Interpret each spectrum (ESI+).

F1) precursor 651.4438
++ 5-25%: 57.0703 [C4H9+]; 59.0497 [C3H7O+]; 71.0859 [C5H11+]; 81.0700 [C6H9+]; 83.0857 [C6H11+]; 89.0597; 95.0856 [C7H11+]; 97.1013 [C7H13+]; 109.1011 [C8H13+]; 111.0807 [C7H11O+]; 125.0962; 143.1063 [C8H15O2+]; 197.0786 [C8H14NaO4+]; 211.0943 [C9H16NaO4+]; 395.2039 [C19H32NaO7+]; 477.3560 | +++ 25-60%: 101.0597 [C5H9O2+] | ++++ 60-100%: 651.4446 [C35H64NaO9+ (precursor)]
Call: Ion formula probably C35H64NaO9+. Retention time: 8.8 min.

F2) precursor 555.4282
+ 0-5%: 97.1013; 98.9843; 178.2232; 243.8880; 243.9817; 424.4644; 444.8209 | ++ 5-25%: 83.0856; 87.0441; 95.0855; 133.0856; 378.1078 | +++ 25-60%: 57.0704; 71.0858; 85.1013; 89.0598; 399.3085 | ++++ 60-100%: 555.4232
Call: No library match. No confident formula. Small ions: 97.1013 C7H13+, 95.0855 C7H11+, 89.0598 C4H9O2+, 87.0441 C4H7O2+, 85.1013 C6H13+, 83.0856 C6H11+, 71.0858 C5H11+, 57.0704 C4H9+. Possible markers: 89.0598 (polyethylene glycol unit). Retention time: 8.9 min.

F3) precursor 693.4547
++ 5-25%: 57.0703 [C4H9+]; 59.0496 [C3H7O+]; 69.0701 [C5H9+]; 71.0858 [C5H11+]; 81.0700 [C6H9+]; 83.0857 [C6H11+]; 85.1014 [C6H13+]; 95.0855 [C7H11+]; 107.0854 [C8H11+]; 171.1016 [C9H15O3+]; 189.1123 [C9H17O4+]; 437.2146 [C21H34NaO8+] | +++ 25-60%: 97.1012 [C7H13+]; 125.0961; 227.1278 [C12H19O4+]; 505.3500 [C28H50NaO6+ (loss of C9H16O4)] | ++++ 60-100%: 211.0942 [C9H16NaO4+]; 693.4551 [C37H66NaO10+ (precursor)]
Call: Ion formula probably C37H66NaO10+. Retention time: 8.9 min.

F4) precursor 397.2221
++ 5-25%: 55.0547 [C4H7+]; 67.0546 [C5H7+]; 79.0543 [C6H7+]; 81.0700 [C6H9+]; 83.0856 [C6H11+]; 95.0491 [C6H7O+]; 109.1014 [C8H13+]; 135.0804 [C9H11O+]; 153.0909 [C9H13O2+]; 171.1016 [C9H15O3+]; 211.0601 [C10H11O5+ (loss of C11H22O2)]; 245.1383 [C12H21O5+ (loss of C9H12O2)] | +++ 25-60%: 107.0855 [C8H11+]; 227.1278 [C12H19O4+ (loss of C9H14O3)]; 397.2223 [C21H33O7+ (precursor)] | ++++ 60-100%: 97.1012 [C7H13+]; 125.0961; 189.1122 [C9H17O4+]
Call: Ion formula probably C21H33O7+. This ion alone may not settle the call. Retention time: 8.9 min.

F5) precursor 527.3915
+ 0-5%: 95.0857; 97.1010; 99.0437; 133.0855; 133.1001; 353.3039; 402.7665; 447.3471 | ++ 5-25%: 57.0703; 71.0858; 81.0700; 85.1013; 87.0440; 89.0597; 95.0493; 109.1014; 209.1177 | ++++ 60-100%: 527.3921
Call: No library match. Tentative formulas, best first: C30H55O7+ 0.23. Small ions: 109.1014 C8H13+, 97.1010 C7H13+, 95.0857 C7H11+, 95.0493 C6H7O+, 89.0597 C4H9O2+, 87.0440 C4H7O2+, 85.1013 C6H13+, 81.0700 C6H9+, 71.0858 C5H11+, 57.0703 C4H9+. Possible markers: 89.0597 (polyethylene glycol unit). Retention time: 8.9 min.

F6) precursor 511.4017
++ 5-25%: 55.0547 [C4H7+]; 67.0546 [C5H7+]; 69.0702 [C5H9+]; 81.0700 [C6H9+]; 89.0598; 107.0858 [C8H11+]; 109.1011 [C8H13+]; 227.1285 [C12H19O4+] | +++ 25-60%: 57.0704 [C4H9+]; 71.0858 [C5H11+]; 83.0857 [C6H11+]; 85.1013 [C6H13+]; 95.0854 [C7H11+]; 189.1121 [C9H17O4+]; 355.2821 | ++++ 60-100%: 97.1012 [C7H13+]; 125.0962; 511.3987 [C30H55O6+ (precursor)]
Call: Ion formula probably C30H55O6+. Likely class: Glycerolipids. Retention time: 8.9 min.

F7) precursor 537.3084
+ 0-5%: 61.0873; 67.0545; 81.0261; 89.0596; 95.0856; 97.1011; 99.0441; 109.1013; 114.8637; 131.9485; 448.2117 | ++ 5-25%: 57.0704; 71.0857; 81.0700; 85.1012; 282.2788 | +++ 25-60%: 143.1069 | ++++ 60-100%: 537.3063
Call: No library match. No confident formula. Small ions: 143.1069 C8H15O2+, 109.1013 C8H13+, 99.0441 C5H7O2+, 97.1011 C7H13+, 95.0856 C7H11+, 89.0596 C4H9O2+, 85.1012 C6H13+, 81.0700 C6H9+, 71.0857 C5H11+, 67.0545 C5H7+, 57.0704 C4H9+. Retention time: 8.9 min.

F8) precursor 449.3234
+ 0-5%: 57.0704 [C4H9+]; 59.9576; 71.0859 [C5H11+]; 83.0855 [C6H11+]; 93.0702 [C7H9+]; 95.0857 [C7H11+]; 109.1015 [C8H13+]; 121.1010; 147.1178 [C11H15+]; 193.1214; 221.8683 | ++++ 60-100%: 449.3241 [C25H46NaO5+ (precursor)]
Call: Ion formula probably C25H46NaO5+. Retention time: 8.9 min.

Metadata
Instrument: Q Exactive
Run type: blank
Method: C18 RP-UHPLC Q Exactive positive
Title: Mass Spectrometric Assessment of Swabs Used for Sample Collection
